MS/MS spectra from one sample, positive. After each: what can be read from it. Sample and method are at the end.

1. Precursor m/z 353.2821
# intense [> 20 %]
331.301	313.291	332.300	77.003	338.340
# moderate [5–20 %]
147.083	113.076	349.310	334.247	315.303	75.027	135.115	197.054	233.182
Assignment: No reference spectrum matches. Formula: undetermined. Retention 5.4 min.

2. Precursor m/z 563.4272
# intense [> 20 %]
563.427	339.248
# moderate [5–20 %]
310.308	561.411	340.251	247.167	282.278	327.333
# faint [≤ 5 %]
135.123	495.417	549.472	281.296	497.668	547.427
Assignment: Likely formula C32H60O6 ([M+Na]+, ion C32H60NaO6+). This scan alone may not settle the call. Retention 5.5 min.

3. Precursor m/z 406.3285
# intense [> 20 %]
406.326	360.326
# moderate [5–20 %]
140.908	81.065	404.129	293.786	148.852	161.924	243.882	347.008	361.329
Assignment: Tentative composition C25H44NO3+. This scan alone may not settle the call. Retention 5.5 min.

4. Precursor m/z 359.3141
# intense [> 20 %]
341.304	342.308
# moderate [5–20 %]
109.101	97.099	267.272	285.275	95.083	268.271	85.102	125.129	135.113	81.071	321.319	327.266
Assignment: Likely formula C21H42O4 ([M+H]+, ion C21H43O4+). Retention 5.6 min.
Peaks:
81.071 C6H9+
85.102 C6H13+
97.099 C7H13+
109.101 C8H13+
285.275 C18H37O2+ (loss of C3H6O2)
341.304 C21H41O3+ (loss of H2O)

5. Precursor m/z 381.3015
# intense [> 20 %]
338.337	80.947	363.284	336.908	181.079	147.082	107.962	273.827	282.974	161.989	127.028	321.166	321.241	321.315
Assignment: Tentative composition C21H42NaO4+. This ion alone may not settle the call. Retention 5.6 min.

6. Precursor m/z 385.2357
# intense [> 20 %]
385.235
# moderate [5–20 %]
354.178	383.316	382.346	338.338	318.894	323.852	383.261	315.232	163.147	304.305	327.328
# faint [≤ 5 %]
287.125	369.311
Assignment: Composition C22H34NaO4+; not identified further. This ion alone may not settle the call. Retention 5.6 min.

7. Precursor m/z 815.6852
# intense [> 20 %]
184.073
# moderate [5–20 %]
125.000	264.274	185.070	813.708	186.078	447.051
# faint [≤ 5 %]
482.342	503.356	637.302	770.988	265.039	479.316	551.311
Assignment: Tentatively the lipid SM 42:2;O2 (C47H93N2O6P, [M+H]+). What was isolated is the M+2 isotope of that ion. Retention 5.6 min.

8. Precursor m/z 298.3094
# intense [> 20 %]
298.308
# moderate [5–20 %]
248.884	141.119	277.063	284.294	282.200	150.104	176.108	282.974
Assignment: Tentative composition C19H40NO+. Retention 5.7 min.

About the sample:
Source: Homo sapiens
Mass spectrometer: maXis
Dataset: DrugMetabolism
